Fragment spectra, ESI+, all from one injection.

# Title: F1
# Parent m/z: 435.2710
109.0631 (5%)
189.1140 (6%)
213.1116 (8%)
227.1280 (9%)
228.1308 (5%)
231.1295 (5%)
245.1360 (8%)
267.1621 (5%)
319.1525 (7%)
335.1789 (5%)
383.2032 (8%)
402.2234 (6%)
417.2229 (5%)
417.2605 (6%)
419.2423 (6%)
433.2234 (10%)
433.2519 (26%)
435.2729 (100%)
Mass differences fit H2O to 417.2605. No formula scored well. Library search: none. RT 4.4 min.

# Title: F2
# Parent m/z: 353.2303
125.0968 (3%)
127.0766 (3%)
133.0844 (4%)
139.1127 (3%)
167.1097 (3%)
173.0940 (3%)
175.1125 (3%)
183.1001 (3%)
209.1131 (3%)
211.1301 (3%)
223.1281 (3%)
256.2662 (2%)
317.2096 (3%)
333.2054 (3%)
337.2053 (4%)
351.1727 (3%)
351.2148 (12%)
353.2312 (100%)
Mass differences fit 2 H2O to 317.2096. Low-mass fragments fit 139.1127 C9H15O+, 125.0968 C8H13O+. No formula scored well. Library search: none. RT 4.5 min.

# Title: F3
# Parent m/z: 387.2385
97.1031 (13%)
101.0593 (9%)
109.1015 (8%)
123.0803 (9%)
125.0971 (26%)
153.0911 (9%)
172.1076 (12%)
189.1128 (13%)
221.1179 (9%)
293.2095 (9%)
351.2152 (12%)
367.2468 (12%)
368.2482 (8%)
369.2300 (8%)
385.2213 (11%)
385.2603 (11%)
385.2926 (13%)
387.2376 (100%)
Tentative composition C20H35O7+. RT 4.5 min.

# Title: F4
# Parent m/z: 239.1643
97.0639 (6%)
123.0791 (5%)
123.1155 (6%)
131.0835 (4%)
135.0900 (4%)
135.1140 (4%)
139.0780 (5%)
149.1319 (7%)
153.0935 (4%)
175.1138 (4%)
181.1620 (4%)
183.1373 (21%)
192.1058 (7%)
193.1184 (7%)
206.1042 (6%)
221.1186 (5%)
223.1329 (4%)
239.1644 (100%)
Tentative composition C14H23O3+. RT 4.5 min.

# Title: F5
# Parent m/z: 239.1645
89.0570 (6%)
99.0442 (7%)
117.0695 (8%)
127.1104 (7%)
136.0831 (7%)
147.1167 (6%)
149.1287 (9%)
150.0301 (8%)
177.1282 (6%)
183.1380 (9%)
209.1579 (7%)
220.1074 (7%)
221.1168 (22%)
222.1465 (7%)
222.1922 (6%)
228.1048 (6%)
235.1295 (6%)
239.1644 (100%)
Tentative composition C14H23O3+. RT 4.6 min.

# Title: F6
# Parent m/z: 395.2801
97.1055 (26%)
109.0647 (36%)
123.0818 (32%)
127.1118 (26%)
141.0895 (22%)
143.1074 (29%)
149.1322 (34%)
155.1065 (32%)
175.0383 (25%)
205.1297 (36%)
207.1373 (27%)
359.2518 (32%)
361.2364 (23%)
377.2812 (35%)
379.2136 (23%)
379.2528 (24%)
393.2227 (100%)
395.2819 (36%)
Tentative composition C23H39O5+. This scan alone may not settle the call. Much of the strong signal is not assigned to this ion. RT 4.6 min.

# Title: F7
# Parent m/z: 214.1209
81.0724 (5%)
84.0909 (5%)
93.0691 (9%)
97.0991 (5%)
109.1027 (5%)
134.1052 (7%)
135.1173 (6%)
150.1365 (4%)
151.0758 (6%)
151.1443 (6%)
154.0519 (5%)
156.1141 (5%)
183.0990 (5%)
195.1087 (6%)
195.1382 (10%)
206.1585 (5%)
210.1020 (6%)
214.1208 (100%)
Composition C12H17NNaO+; not identified further. This ion alone may not settle the call. RT 4.6 min.

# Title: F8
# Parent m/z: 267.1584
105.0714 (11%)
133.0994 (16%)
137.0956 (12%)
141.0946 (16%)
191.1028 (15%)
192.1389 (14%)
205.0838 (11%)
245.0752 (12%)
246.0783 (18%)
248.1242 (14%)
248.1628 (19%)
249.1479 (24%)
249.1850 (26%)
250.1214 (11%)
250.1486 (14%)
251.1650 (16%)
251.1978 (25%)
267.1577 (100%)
Tentative composition C15H23O4+. This scan alone may not settle the call. Much of the strong signal is not assigned to this ion. RT 4.6 min.

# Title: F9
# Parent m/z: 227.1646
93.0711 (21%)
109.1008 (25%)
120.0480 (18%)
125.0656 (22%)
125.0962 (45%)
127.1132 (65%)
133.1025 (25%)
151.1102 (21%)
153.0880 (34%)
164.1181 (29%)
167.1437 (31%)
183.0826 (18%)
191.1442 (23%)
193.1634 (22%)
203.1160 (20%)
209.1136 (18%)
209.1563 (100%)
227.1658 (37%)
Composition C13H23O3+; not identified further. This scan alone may not settle the call. RT 4.6 min.

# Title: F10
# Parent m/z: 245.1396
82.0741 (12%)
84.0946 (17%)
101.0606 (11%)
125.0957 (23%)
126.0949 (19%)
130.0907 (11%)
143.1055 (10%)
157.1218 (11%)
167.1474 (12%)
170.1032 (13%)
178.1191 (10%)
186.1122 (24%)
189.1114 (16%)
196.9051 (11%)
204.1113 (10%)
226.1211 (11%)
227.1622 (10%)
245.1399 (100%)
Tentative composition C12H21O5+. This scan alone may not settle the call. RT 4.6 min.

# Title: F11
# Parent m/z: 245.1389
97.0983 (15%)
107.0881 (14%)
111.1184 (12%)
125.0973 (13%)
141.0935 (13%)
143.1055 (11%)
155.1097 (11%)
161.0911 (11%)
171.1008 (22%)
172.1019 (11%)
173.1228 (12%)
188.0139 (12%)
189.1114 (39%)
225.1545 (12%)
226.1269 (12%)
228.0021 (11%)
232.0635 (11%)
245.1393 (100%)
Tentative composition C12H21O5+. This scan alone may not settle the call. RT 4.6 min.

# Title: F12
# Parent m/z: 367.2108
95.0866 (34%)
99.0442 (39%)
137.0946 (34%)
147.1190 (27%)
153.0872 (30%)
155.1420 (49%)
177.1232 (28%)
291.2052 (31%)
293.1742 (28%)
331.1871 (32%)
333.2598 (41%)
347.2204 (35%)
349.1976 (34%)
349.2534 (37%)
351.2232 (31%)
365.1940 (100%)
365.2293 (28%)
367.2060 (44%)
Tentative composition C20H31O6+. This scan alone may not settle the call. RT 4.6 min.

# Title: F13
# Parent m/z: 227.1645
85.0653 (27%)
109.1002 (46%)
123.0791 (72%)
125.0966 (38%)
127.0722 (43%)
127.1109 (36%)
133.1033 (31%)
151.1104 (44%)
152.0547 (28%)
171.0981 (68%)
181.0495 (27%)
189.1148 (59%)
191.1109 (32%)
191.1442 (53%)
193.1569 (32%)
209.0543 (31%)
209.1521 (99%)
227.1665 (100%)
Composition C13H23O3+; not identified further. RT 4.7 min.

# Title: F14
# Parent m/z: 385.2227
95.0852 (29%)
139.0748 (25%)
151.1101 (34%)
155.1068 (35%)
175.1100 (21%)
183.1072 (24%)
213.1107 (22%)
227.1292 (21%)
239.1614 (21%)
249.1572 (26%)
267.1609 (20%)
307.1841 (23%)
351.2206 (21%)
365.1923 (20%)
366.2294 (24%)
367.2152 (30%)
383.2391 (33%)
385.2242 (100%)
Tentative composition C20H33O7+. This scan alone may not settle the call. RT 4.7 min.

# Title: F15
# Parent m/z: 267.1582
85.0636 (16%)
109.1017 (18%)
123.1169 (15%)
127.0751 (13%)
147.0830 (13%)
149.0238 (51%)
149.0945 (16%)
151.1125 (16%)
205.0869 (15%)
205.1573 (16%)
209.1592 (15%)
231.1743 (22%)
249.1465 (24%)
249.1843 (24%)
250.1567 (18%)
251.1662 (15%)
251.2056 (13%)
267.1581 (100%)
Tentative composition C13H24NaO4+. This scan alone may not settle the call. RT 4.7 min.

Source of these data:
Listed for the study as a whole: Homo sapiens, environmental samples
Mass spectrometer: maXis
Preparation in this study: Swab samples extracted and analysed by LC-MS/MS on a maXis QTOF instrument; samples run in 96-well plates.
This injection: material: house floor surface
Study: Amazon skin and environmental samples
